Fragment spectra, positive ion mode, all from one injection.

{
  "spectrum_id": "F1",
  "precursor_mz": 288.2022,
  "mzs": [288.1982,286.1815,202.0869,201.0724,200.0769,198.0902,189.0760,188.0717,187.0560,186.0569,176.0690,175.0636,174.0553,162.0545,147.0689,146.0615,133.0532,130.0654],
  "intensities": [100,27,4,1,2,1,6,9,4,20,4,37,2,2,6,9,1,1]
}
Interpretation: Reads as calcium adduct ion (CaC17H30N+). Confidence 0.56. RT 5.2 min.

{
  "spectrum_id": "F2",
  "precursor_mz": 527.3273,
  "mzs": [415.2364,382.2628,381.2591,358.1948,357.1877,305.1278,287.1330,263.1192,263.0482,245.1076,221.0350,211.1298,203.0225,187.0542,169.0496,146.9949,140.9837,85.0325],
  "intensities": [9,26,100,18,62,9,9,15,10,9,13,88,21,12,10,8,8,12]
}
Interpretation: [M+Na]+ of C26H48O9; probably Rha-C10-C10, CCCCCCCC(CC(=O)O)OC(=O)CC(CCCCCCC)OC1OC(C)C(O)C(O)C1O or a near isomer. Likely class: Fatty Acyls. Confidence 0.71. RT 5.2 min.
Candidates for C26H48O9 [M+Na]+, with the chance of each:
  71% Rha-C10-C10, CCCCCCCC(CC(=O)O)OC(=O)CC(CCCCCCC)OC1OC(C)C(O)C(O)C1O
  4% CCCCCCCCC(OC(=O)CC(CCCCCCC)OC1OC(C)C(O)C(O)C1O)C(=O)O
  25% other
Peaks:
  m/z 169.0496 C8H9O4+
  m/z 211.1298 C10H20NaO3+
  m/z 287.1330 C10H23O9+
  m/z 381.2591 C20H38NaO5+
  m/z 415.2364 C21H35O8+

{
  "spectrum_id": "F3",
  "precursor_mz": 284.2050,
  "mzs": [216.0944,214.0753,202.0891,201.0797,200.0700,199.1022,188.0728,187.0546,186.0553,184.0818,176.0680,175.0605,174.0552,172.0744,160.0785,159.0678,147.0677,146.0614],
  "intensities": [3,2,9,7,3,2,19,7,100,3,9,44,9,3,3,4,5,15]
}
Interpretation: Reads as calcium adduct ion (CaC13H30N3O+). Confidence 0.91. RT 4.9 min.

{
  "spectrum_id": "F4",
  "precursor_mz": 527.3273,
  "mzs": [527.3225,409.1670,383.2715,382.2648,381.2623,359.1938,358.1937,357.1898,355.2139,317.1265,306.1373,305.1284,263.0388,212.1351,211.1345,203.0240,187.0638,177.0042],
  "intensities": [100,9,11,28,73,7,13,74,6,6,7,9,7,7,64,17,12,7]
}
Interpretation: [M+Na]+ of C26H48O9; probably Rha-C10-C10, CCCCCCCC(CC(=O)O)OC(=O)CC(CCCCCCC)OC1OC(C)C(O)C(O)C1O or a near isomer. Likely class: Fatty Acyls. Confidence 0.71. RT 5.0 min.
Candidates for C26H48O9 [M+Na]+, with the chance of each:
  71% Rha-C10-C10, CCCCCCCC(CC(=O)O)OC(=O)CC(CCCCCCC)OC1OC(C)C(O)C(O)C1O
  4% CCCCCCCCC(OC(=O)CC(CCCCCCC)OC1OC(C)C(O)C(O)C1O)C(=O)O
  25% other
Peaks:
  m/z 177.0042 C5H5O7+
  m/z 211.1345 C12H19O3+
  m/z 317.1265 C14H21O8+
  m/z 355.2139 C19H31O6+
  m/z 527.3225 precursor

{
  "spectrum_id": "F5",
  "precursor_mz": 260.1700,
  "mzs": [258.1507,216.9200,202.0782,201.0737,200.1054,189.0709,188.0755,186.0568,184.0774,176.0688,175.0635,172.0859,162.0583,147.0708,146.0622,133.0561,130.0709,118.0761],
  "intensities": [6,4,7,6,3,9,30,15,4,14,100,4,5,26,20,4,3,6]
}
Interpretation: Reads as calcium adduct ion (CaC15H26N+). A better scan would help confirm this. Confidence 0.73. RT 5.2 min.

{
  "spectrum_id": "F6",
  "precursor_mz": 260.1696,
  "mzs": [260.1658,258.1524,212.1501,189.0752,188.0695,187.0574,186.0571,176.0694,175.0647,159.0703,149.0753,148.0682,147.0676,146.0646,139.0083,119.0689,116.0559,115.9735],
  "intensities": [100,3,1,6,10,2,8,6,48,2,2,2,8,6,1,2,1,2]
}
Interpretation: Reads as calcium adduct ion (CaC15H26N+). A better scan would help confirm this. Confidence 0.71. RT 5.4 min.

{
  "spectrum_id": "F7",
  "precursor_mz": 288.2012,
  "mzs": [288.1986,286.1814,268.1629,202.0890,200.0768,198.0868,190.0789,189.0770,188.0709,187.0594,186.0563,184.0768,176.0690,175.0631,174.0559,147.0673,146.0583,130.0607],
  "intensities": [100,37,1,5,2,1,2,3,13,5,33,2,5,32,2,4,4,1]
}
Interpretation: Reads as calcium adduct ion (CaC17H30N+). Confidence 0.56. RT 5.4 min.

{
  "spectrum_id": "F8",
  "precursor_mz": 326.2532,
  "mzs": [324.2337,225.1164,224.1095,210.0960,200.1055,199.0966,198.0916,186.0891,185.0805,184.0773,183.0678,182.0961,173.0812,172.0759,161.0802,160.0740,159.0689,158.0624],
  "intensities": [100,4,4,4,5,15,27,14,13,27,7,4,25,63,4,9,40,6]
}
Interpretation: Likely formula C22H31NO ([M+H]+, ion C22H32NO+). Confidence 0.71. RT 5.2 min.
Candidates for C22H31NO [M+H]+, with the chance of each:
  14% 3-[(E)-dodec-1-enyl]-2-methyl-1H-quinolin-4-one, CCCCCCCCCCC=Cc1c(C)[nH]c2ccccc2c1=O
  7% 2-[(E)-tridec-4-enyl]-1H-quinolin-4-one, CCCCCCCCC=CCCCc1cc(=O)c2ccccc2[nH]1
  5% 2-[(Z)-dodec-5-enyl]-1-methylquinolin-4-one, CCCCCCC=CCCCCc1cc(=O)c2ccccc2n1C
  4% 2-[(E)-dodec-1-enyl]-1-methylquinolin-4-one, CCCCCCCCCCC=Cc1cc(=O)c2ccccc2n1C
  3% 1-ethyl-2-[(E)-undec-1-enyl]quinolin-4-one, CCCCCCCCCC=Cc1cc(=O)c2ccccc2n1CC
  67% other
Peaks:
  m/z 172.0759 C11H10NO+
  m/z 182.0961 C13H12N+
  m/z 184.0773 C12H10NO+
  m/z 186.0891 C12H12NO+
  m/z 198.0916 C13H12NO+
  m/z 200.1055 C13H14NO+

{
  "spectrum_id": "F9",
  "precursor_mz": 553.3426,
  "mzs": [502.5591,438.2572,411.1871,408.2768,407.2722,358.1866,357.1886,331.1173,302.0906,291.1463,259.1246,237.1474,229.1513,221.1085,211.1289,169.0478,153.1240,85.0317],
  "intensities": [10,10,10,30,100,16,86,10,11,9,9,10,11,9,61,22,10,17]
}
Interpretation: Likely formula C28H50O9 ([M+Na]+, ion C28H50NaO9+). A better scan would help confirm this. Confidence 0.85. RT 5.4 min.
Candidates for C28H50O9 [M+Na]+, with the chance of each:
  16% CCCCCCC=CCC(CC(=O)OC(CCCCCCC)CC(=O)O)OC1OC(C)C(O)C(O)C1O
  5% CCCCCCCC=CC(CC(=O)O)OC(=O)CC(CCCCCCC)OC1OC(C)C(O)C(O)C1O (in silico)
  79% other
Peaks:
  m/z 153.1240 C8H18NaO+
  m/z 211.1289 C10H20NaO3+
  m/z 291.1463 C13H23O7+
  m/z 407.2722 C22H40NaO5+

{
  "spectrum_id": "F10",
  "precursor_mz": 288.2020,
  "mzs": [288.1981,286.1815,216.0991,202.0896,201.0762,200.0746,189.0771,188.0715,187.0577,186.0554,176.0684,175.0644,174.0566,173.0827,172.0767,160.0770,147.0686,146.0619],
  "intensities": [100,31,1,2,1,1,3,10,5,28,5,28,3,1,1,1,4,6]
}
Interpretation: Reads as calcium adduct ion (CaC17H30N+). Confidence 0.56. RT 5.2 min.

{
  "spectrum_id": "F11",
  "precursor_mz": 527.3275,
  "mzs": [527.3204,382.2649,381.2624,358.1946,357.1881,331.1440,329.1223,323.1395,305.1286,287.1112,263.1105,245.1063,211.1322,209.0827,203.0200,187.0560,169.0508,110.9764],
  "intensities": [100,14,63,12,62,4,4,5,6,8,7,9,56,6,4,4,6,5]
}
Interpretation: [M+Na]+ of C26H48O9; probably Rha-C10-C10, CCCCCCCC(CC(=O)O)OC(=O)CC(CCCCCCC)OC1OC(C)C(O)C(O)C1O or a near isomer. Likely class: Fatty Acyls. Confidence 0.72. RT 5.2 min.
Candidates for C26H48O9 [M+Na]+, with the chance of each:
  72% Rha-C10-C10, CCCCCCCC(CC(=O)O)OC(=O)CC(CCCCCCC)OC1OC(C)C(O)C(O)C1O
  4% CCCCCCCCC(OC(=O)CC(CCCCCCC)OC1OC(C)C(O)C(O)C1O)C(=O)O
  24% other
Peaks:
  m/z 169.0508 C8H9O4+
  m/z 203.0200 C7H7O7+
  m/z 209.0827 C11H13O4+
  m/z 329.1223 C13H22NaO8+
  m/z 527.3204 precursor

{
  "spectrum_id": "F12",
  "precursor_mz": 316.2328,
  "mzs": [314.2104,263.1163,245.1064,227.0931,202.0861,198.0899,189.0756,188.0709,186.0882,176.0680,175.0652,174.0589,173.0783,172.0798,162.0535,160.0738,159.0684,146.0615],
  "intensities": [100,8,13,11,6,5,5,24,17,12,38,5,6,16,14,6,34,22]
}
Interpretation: Likely formula C20H29NO2 ([M+H]+, ion C20H30NO2+). RT 5.1 min.

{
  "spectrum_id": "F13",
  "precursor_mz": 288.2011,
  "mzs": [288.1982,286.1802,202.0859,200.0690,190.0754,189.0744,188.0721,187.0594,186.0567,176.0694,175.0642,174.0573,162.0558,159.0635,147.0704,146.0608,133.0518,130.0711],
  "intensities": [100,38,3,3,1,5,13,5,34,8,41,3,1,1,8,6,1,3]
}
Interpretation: Reads as calcium adduct ion (CaC17H30N+). Confidence 0.56. RT 5.4 min.

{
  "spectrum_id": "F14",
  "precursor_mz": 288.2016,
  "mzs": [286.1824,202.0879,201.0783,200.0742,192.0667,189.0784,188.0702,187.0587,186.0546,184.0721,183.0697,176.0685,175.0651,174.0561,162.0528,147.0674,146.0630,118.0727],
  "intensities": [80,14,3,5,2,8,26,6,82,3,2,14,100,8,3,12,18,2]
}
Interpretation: Reads as calcium adduct ion (CaC17H30N+). Confidence 0.56. RT 5.3 min.

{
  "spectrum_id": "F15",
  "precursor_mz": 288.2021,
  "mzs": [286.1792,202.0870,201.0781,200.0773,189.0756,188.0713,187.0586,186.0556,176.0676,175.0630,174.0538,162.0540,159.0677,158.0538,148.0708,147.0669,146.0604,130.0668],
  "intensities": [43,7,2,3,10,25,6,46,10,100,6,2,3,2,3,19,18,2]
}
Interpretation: Reads as calcium adduct ion (CaC17H30N+). Confidence 0.56. RT 4.9 min.

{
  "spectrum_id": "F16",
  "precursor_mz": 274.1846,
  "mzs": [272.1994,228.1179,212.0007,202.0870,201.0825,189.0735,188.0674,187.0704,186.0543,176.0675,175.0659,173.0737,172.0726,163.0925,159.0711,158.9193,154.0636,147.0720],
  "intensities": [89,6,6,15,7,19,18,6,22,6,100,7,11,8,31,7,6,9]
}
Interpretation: Reads as calcium adduct ion (CaC16H28N+). A better scan would help confirm this. Confidence 0.67. RT 5.0 min.

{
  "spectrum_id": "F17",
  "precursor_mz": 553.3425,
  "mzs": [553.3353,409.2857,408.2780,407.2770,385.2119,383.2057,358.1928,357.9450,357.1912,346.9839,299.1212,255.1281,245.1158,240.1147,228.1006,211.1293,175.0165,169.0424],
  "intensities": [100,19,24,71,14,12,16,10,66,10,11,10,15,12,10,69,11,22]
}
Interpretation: Likely formula C28H50O9 ([M+Na]+, ion C28H50NaO9+). Likely class: Fatty Acyls. A better scan would help confirm this. Confidence 0.86. RT 5.5 min.
Candidates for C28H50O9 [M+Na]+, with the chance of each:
  16% CCCCCCC=CCC(CC(=O)OC(CCCCCCC)CC(=O)O)OC1OC(C)C(O)C(O)C1O
  5% CCCCCCCC=CC(CC(=O)O)OC(=O)CC(CCCCCCC)OC1OC(C)C(O)C(O)C1O (in silico)
  79% other
Peaks:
  m/z 211.1293 C10H20NaO3+
  m/z 407.2770 C22H40NaO5+
  m/z 553.3353 precursor

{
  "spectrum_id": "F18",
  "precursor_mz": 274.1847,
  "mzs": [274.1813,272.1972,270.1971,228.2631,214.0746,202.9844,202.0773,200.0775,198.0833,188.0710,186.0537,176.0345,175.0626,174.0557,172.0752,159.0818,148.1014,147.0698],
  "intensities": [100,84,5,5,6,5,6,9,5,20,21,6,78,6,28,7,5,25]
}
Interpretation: Likely formula C17H23NO2 ([M+H]+, ion C17H24NO2+). RT 4.9 min.

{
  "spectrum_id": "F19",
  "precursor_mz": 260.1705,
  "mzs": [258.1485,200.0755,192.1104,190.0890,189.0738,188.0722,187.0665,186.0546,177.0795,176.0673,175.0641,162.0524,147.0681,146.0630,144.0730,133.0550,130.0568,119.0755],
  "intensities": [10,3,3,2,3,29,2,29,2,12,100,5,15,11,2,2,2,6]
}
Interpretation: Reads as calcium adduct ion (CaC15H26N+). A better scan would help confirm this. Confidence 0.69. RT 4.8 min.

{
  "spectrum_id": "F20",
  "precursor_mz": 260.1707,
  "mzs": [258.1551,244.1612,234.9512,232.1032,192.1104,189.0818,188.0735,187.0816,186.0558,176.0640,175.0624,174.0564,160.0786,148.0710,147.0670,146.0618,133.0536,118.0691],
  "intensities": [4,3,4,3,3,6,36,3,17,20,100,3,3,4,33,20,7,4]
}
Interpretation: Reads as calcium adduct ion (CaC15H26N+). A better scan would help confirm this. Confidence 0.67. RT 5.1 min.

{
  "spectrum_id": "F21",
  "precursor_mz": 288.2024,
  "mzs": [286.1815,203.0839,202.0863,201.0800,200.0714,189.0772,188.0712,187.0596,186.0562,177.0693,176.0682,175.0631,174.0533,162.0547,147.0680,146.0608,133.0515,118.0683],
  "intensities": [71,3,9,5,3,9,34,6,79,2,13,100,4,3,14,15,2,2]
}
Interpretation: Reads as calcium adduct ion (CaC17H30N+). Confidence 0.56. RT 5.1 min.

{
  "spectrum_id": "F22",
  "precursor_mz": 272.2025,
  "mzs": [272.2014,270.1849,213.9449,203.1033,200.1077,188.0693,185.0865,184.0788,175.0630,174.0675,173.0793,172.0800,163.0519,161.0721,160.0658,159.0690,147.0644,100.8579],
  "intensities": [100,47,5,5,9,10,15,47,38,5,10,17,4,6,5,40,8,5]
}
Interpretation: Best ion formula, uncertain: C18H26NO+. A better scan would help confirm this. RT 4.8 min.

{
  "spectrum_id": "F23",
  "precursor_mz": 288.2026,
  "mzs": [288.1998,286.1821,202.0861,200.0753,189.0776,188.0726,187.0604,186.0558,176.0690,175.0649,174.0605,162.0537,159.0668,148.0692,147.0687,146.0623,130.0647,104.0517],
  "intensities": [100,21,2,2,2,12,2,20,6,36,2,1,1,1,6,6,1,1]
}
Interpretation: Reads as calcium adduct ion (CaC17H30N+). Confidence 0.56. RT 5.0 min.

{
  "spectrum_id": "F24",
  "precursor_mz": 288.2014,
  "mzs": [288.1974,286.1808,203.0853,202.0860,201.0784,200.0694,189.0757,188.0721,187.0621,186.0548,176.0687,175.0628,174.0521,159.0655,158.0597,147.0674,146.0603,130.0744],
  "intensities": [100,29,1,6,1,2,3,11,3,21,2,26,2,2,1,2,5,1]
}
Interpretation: Reads as calcium adduct ion (CaC17H30N+). Confidence 0.56. RT 5.3 min.

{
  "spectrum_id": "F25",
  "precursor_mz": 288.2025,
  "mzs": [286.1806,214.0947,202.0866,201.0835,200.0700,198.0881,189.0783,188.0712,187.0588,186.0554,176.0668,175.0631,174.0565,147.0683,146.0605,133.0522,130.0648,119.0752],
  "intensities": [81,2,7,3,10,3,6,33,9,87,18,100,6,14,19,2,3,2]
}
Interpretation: Reads as calcium adduct ion (CaC17H30N+). Confidence 0.56. RT 5.1 min.

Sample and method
Sample origin: Pseudomonas aeruginosa
Instrument: microTOF LC
Preparation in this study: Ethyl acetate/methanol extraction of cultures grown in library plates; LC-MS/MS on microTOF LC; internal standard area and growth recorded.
Strain: PA14
Extract: ethyl acetate/methanol
Genotype: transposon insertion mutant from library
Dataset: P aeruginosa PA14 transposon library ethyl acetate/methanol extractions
